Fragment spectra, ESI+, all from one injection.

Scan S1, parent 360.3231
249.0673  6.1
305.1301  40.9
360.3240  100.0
Composition C22H43NNaO+; not identified further. Another ion of the same compound would help confirm this. Retention time: 36.2 min.

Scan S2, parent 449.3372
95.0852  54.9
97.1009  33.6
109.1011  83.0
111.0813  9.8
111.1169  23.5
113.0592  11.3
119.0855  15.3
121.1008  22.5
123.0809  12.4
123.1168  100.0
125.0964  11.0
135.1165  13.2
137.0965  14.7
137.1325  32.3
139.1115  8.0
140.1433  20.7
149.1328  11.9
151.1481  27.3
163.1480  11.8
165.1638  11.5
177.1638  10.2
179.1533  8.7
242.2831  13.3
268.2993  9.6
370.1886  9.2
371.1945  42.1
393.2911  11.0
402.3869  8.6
Formula candidates: C26H45N2O4+ (93% of fragment height). Top candidate: [M+H]+ of C26H44N2O4. If C26H45N2O4+: main product ions: 268.2993 C18H38N+, 242.2831 C16H36N+, 179.1533 C11H19N2+, 177.1638 C13H21+, 165.1638 C12H21+, 163.1480 C12H19+, 151.1481 C11H19+, 149.1328 C11H17+, 140.1433 C9H18N+, 139.1115 C9H15O+, 137.1325 C10H17+, 137.0965 C9H13O+, 135.1165 C10H15+, 125.0964 C8H13O+, 123.1168 C9H15+, 123.0809 C8H11O+, 121.1008 C9H13+, 119.0855 C9H11+, 113.0592 C6H9O2+, 111.1169 C8H15+, 111.0813 C7H11O+, 109.1011 C8H13+, 97.1009 C7H13+, 95.0852 C7H11+. Retention time: 36.7 min.

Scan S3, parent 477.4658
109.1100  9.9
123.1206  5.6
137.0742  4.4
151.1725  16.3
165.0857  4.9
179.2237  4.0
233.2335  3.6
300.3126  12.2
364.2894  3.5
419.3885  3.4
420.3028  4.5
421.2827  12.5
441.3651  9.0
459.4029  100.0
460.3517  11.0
Composition C32H61O2+; not identified further. A better scan would help confirm this. Much of the strong signal is not assigned to this ion. Retention time: 35.6 min.

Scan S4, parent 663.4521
327.0775  3.1
383.1404  30.4 C22H24O4P+
439.2028  100.0 C26H32O4P+
495.2655  63.0 C30H40O4P+
551.3295  15.8 C34H48O4P+
[M+H]+ of C42H63O4P; probably Tris(2,4-di-tert-butylphenyl)phosphate, CC(C)(C)c1ccc(OP(=O)(Oc2ccc(C(C)(C)C)cc2C(C)(C)C)Oc2ccc(C(C)(C)C)cc2C(C)(C)C)c(C(C)(C)C)c1 or a near isomer. Class: Organic phosphoric acids and derivatives. Retention time: 36.1 min.
Possible structures for C42H63O4P [M+H]+ (probability): Tris(2,4-di-tert-butylphenyl)phosphate, CC(C)(C)c1ccc(OP(=O)(Oc2ccc(C(C)(C)C)cc2C(C)(C)C)Oc2ccc(C(C)(C)C)cc2C(C)(C)C)c(C(C)(C)C)c1 (0.46); tris(3,5-ditert-butylphenyl) phosphate, CC(C)(C)c1cc(OP(=O)(Oc2cc(C(C)(C)C)cc(C(C)(C)C)c2)Oc2cc(C(C)(C)C)cc(C(C)(C)C)c2)cc(C(C)(C)C)c1 (0.03); something else (0.51)

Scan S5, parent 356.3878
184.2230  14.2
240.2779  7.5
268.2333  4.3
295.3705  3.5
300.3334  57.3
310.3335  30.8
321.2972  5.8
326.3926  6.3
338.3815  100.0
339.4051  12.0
Best ion formula, uncertain: C23H50NO+. A better scan would help confirm this. Much of the strong signal is not assigned to this ion. Retention time: 36.8 min.

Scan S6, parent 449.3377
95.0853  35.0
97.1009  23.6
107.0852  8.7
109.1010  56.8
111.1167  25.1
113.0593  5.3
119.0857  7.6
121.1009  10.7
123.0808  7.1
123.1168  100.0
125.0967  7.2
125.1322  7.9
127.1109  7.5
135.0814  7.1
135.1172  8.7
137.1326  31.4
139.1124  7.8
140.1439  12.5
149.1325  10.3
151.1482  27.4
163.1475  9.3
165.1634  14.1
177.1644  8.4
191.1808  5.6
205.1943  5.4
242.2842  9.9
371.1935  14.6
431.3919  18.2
Formula candidates: C26H45N2O4+ (91% of fragment height). By mass alone: 165.1634 C12H21+, 163.1475 C12H19+, 151.1482 C11H19+, 149.1325 C11H17+, 140.1439 C9H18N+, 139.1124 C9H15O+, 137.1326 C10H17+, 135.1172 C10H15+, 125.1322 C9H17+, 125.0967 C8H13O+, 123.1168 C9H15+, 123.0808 C8H11O+, 121.1009 C9H13+, 119.0857 C9H11+, 111.1167 C8H15+, 109.1010 C8H13+, 107.0852 C8H11+, 97.1009 C7H13+, 95.0853 C7H11+. Retention time: 35.6 min.

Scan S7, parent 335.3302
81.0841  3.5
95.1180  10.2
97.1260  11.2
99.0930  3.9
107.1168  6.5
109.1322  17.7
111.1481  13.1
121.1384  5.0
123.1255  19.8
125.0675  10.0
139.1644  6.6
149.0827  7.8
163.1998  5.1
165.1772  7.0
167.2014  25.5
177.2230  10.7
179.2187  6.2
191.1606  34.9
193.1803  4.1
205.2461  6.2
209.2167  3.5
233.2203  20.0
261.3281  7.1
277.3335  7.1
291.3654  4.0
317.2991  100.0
Composition C23H43O+; not identified further. A better scan would help confirm this. Much of the strong signal is not assigned to this ion. Retention time: 36.3 min.

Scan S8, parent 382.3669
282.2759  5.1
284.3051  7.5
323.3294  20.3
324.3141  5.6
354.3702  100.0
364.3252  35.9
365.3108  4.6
Best ion formula, uncertain: C24H48NO2+. Retention time: 35.7 min.

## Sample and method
Species: Homo sapiens
Acquired on: LTQ Orbitrap Velos
Run details: time: 24 h; material: primary human microvascular endothelial cells; method: lipidomics, positive mode, HSS T3 column, LTQ Orbitrap Velos; treatment: icMERS-CoV infection; extract: MPLEx chloroform phase (lipids)
Project: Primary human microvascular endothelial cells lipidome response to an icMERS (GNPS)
